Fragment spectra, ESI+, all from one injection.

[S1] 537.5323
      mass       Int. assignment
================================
   282.277      100.0 C18H36NO+
   281.293       34.1 C18H37N2+
   299.304       26.9 C18H39N2O+
   537.532       10.4 C34H69N2O2+ precursor
What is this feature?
[M+H]+ of C34H68N2O2; probably N-[2-(hexadecanoylamino)ethyl]hexadecanamide, CCCCCCCCCCCCCCCC(=O)NCCNC(=O)CCCCCCCCCCCCCCC or a near isomer. Likely class: Fatty Acyls. Estimated probability 0.73. Retention time: 394 s.
Candidates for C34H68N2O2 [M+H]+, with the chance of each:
  N-[2-(hexadecanoylamino)ethyl]hexadecanamide, CCCCCCCCCCCCCCCC(=O)NCCNC(=O)CCCCCCCCCCCCCCC 0.73
  2-hexyl-N-[2-(2-hexyldecanoylamino)ethyl]decanamide, CCCCCCCCC(CCCCCC)C(=O)NCCNC(=O)C(CCCCCC)CCCCCCCC 0.04
  not listed 0.23

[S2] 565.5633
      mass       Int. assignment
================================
   310.308      100.0 C20H40NO+
   282.277       96.5 C18H36NO+
   281.293       32.6 C18H37N2+
   309.324       32.1 C20H41N2+
   299.304       25.5 C18H39N2O+
   327.335       24.0 C20H43N2O+
   565.563       19.6 C36H73N2O2+ precursor
Annotation?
[M+H]+ of C36H72N2O2; probably N-[2-(hexadecanoylamino)ethyl]octadecanamide, CCCCCCCCCCCCCCCCCC(=O)NCCNC(=O)CCCCCCCCCCCCCCC or a near isomer. Likely class: Fatty Acyls. Estimated probability 0.73. Retention time: 463 s.
Candidates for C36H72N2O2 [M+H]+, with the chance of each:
  N-[2-(hexadecanoylamino)ethyl]octadecanamide, CCCCCCCCCCCCCCCCCC(=O)NCCNC(=O)CCCCCCCCCCCCCCC 0.73
  not listed 0.27

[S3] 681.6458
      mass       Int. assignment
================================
   381.382      100.0 C24H49N2O+
   645.626       94.6 C42H81N2O2+
   100.112       70.1  C6H14N+
   364.356       27.7 C24H46NO+
   663.639       10.3 C42H83N2O3+
   117.138       10.2 C6H17N2+
    83.085        5.9   C6H11+
What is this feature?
[M+H]+ of C42H84N2O4; a weak lead is CCCCCCC(O)CCCCCCCCCCC(=O)NCCCCCCNC(=O)CCCCCCCCCCC(O)CCCCCC or something close to it. Likely class: Fatty Acyls. Estimated probability 0.59. Retention time: 400 s.
Candidates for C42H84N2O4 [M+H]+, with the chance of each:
  CCCCCCC(O)CCCCCCCCCCC(=O)NCCCCCCNC(=O)CCCCCCCCCCC(O)CCCCCC 0.59
  not listed 0.41

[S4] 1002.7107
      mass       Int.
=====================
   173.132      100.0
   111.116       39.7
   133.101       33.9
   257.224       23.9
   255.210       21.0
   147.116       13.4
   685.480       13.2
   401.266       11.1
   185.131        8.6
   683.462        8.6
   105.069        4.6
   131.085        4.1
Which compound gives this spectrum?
Low-mass fragments fit 173.132 C13H17+, 147.116 C11H15+, 133.101 C10H13+, 111.116 C8H15+. Retention time: 415 s.

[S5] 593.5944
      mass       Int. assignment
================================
   310.308      100.0 C20H40NO+
   309.324       28.5 C20H41N2+
   327.335       21.1 C20H43N2O+
   593.594        8.9 C38H77N2O2+ precursor
Annotation?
[M+H]+ of C38H76N2O2; probably CCCCCCCCCCCCCCCCCC(=O)NCCNC(=O)CCCCCCCCCCCCCCCCC or a near isomer. Likely class: Fatty Acyls. Estimated probability 0.75. Retention time: 385 s.
Candidates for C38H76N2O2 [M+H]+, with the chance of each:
  CCCCCCCCCCCCCCCCCC(=O)NCCNC(=O)CCCCCCCCCCCCCCCCC 0.75
  not listed 0.25

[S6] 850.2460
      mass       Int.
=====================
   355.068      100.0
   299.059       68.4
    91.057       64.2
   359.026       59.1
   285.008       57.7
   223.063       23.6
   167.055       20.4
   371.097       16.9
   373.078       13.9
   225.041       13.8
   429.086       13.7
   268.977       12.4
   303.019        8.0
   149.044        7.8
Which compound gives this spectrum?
Reads as siloxane background ion. Estimated probability 0.95. Retention time: 407 s.

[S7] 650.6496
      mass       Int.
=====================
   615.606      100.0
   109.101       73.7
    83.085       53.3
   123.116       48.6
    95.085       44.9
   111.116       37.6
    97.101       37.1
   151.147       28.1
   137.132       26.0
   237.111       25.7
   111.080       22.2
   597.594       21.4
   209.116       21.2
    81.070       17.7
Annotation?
Low-mass fragments fit 151.147 C11H19+, 137.132 C10H17+, 123.116 C9H15+, 111.116 C8H15+, 109.101 C8H13+, 97.101 C7H13+, 95.085 C7H11+, 83.085 C6H11+, 81.070 C6H9+. Retention time: 385 s.

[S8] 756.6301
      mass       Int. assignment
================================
   483.365      100.0 C28H51O6+
   227.127       89.9 C12H19O4+
   721.593       44.5 C44H81O7+
   551.502       43.4 C35H67O4+
   125.096       40.6  C8H13O+
    95.085       40.3   C7H11+
    97.101       36.7   C7H13+
   189.111       33.1 C9H17O4+
    83.085       24.2   C6H11+
    81.070       21.5    C6H9+
   455.334       11.7 C26H47O6+
    85.101       11.2   C6H13+
   213.111       10.4 C11H17O4+
   109.100        9.2   C8H13+
Annotation?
Best ion formula, uncertain: C44H86NO8+. Retention time: 409 s.

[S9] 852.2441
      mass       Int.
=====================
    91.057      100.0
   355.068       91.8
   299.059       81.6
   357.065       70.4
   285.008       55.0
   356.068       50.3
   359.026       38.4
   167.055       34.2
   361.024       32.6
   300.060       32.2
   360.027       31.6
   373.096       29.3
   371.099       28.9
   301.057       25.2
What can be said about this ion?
Reads as siloxane background ion. Estimated probability 0.95. Retention time: 408 s.

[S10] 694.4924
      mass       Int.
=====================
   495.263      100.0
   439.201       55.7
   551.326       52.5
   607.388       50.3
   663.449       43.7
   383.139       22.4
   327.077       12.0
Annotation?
Losses from the precursor: CH5N to 663.449. Tentative formulas, best first: C43H69NO4P+ (87% of fragment height). Retention time: 458 s.

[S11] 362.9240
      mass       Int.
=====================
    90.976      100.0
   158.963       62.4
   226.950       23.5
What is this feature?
Reads as inorganic or metal-containing ion. Estimated probability 0.80. Retention time: 462 s.

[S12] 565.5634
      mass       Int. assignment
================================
   310.308      100.0 C20H40NO+
   282.277       95.3 C18H36NO+
   309.324       29.4 C20H41N2+
   281.293       26.1 C18H37N2+
   299.303       18.7 C18H39N2O+
   327.335       17.7 C20H43N2O+
   565.562       12.3 C36H73N2O2+ precursor
Best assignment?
[M+H]+ of C36H72N2O2; probably N-[2-(hexadecanoylamino)ethyl]octadecanamide, CCCCCCCCCCCCCCCCCC(=O)NCCNC(=O)CCCCCCCCCCCCCCC or a near isomer. Likely class: Fatty Acyls. Estimated probability 0.73. Retention time: 442 s.
Candidates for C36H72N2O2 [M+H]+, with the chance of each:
  N-[2-(hexadecanoylamino)ethyl]octadecanamide, CCCCCCCCCCCCCCCCCC(=O)NCCNC(=O)CCCCCCCCCCCCCCC 0.73
  not listed 0.27

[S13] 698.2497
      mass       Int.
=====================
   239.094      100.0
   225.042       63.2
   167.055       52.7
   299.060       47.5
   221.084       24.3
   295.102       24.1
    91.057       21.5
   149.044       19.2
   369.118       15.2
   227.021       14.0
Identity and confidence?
Reads as siloxane background ion. Estimated probability 0.95. Retention time: 422 s.

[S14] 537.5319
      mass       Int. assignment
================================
   282.277      100.0 C18H36NO+
   281.293       32.0 C18H37N2+
   299.303       23.2 C18H39N2O+
   537.532        9.6 C34H69N2O2+ precursor
Identity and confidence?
[M+H]+ of C34H68N2O2; probably N-[2-(hexadecanoylamino)ethyl]hexadecanamide, CCCCCCCCCCCCCCCC(=O)NCCNC(=O)CCCCCCCCCCCCCCC or a near isomer. Likely class: Fatty Acyls. Estimated probability 0.73. Retention time: 419 s.
Candidates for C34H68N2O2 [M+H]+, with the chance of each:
  N-[2-(hexadecanoylamino)ethyl]hexadecanamide, CCCCCCCCCCCCCCCC(=O)NCCNC(=O)CCCCCCCCCCCCCCC 0.73
  2-hexyl-N-[2-(2-hexyldecanoylamino)ethyl]decanamide, CCCCCCCCC(CCCCCC)C(=O)NCCNC(=O)C(CCCCCC)CCCCCCCC 0.04
  not listed 0.23

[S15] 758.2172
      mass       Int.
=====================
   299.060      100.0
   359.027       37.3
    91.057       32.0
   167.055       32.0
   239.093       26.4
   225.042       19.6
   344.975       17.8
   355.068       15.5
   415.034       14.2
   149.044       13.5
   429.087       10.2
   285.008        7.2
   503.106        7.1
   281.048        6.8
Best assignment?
Reads as siloxane background ion. Estimated probability 0.95. Retention time: 437 s.

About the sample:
MS platform: Q Exactive
Run type: pooled QC
Method: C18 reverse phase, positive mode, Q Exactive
Study: Soil DOM
